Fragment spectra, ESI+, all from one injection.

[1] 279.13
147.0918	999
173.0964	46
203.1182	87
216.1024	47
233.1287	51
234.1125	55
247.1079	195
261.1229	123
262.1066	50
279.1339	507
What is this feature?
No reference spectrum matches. No confident formula. Elutes at 3.2 min.

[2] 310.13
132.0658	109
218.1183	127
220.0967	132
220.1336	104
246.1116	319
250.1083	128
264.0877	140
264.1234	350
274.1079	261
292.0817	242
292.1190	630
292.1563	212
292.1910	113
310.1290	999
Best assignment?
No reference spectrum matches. No confident formula. Low-mass fragments fit 132.0658 C5H10NO3+. Elutes at 3.2 min.

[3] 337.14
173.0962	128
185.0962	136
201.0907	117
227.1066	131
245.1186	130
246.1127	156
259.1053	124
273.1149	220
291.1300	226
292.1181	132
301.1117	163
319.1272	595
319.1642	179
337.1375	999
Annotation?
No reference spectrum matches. No confident formula. Elutes at 3.2 min.

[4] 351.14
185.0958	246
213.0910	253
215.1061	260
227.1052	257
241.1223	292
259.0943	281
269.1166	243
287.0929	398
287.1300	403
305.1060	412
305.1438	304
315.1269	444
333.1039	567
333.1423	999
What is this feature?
Likely calcium adduct ion: CaC18H28O2Cl+. Estimated probability 0.56. Elutes at 3.2 min.

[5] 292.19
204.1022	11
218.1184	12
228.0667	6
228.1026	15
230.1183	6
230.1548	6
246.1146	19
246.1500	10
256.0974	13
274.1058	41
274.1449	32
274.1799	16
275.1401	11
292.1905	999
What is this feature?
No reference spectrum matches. No confident formula. Elutes at 3.1 min.

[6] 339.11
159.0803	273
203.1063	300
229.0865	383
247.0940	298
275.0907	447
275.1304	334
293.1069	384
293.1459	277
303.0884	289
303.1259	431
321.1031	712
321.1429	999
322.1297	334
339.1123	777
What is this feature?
Likely calcium adduct ion: CaC14H20N4O2Na+. Estimated probability 0.54. Elutes at 3.1 min.

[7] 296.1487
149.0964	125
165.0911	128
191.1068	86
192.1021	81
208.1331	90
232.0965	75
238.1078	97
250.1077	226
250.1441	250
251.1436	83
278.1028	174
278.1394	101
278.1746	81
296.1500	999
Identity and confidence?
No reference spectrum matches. No confident formula. Low-mass fragments fit 149.0964 C10H13O+. Elutes at 3.2 min.

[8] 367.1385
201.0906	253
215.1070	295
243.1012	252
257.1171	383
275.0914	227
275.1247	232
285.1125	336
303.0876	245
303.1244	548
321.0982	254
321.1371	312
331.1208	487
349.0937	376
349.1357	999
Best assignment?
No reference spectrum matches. No confident formula. Elutes at 3.2 min.

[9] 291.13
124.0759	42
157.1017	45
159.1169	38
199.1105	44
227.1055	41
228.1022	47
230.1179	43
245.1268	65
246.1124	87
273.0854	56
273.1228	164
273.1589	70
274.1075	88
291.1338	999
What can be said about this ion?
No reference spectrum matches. No confident formula. Low-mass fragments fit 124.0759 C7H10NO+. Elutes at 3.2 min.

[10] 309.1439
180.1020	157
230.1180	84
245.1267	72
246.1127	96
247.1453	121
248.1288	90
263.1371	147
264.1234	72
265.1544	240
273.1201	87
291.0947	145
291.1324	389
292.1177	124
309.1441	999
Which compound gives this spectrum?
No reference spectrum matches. No confident formula. Elutes at 3.1 min.

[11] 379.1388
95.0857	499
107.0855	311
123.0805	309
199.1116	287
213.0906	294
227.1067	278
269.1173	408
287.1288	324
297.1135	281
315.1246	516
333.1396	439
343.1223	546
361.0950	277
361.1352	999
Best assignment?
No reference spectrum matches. No confident formula. Low-mass fragments fit 123.0805 C8H11O+, 107.0855 C8H11+, 95.0857 C7H11+. Elutes at 3.2 min.

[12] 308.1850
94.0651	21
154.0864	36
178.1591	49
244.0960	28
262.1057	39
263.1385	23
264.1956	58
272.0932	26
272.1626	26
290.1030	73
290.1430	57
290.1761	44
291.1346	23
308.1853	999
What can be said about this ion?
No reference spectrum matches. No confident formula. Low-mass fragments fit 154.0864 C8H12NO2+, 94.0651 C6H8N+. Elutes at 3.2 min.

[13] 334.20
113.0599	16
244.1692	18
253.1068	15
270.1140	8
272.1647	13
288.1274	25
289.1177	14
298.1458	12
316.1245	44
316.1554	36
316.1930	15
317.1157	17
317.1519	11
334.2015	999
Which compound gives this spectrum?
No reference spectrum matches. No confident formula. Low-mass fragments fit 113.0599 C6H9O2+. Elutes at 3.2 min.

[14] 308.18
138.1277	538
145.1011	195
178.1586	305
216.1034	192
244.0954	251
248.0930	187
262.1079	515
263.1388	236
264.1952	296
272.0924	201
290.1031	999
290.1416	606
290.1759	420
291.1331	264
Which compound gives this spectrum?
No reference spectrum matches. No confident formula. Low-mass fragments fit 138.1277 C9H16N+. Elutes at 3.1 min.

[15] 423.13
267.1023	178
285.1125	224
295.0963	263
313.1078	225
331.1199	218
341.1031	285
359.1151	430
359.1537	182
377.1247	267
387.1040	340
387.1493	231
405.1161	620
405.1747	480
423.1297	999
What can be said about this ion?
Reads as metal adduct ion. Estimated probability 0.65. Elutes at 3.1 min.

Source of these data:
Source given for the study: environmental samples
MS platform: Q Exactive
Material: seawater dissolved organic matter
Extract: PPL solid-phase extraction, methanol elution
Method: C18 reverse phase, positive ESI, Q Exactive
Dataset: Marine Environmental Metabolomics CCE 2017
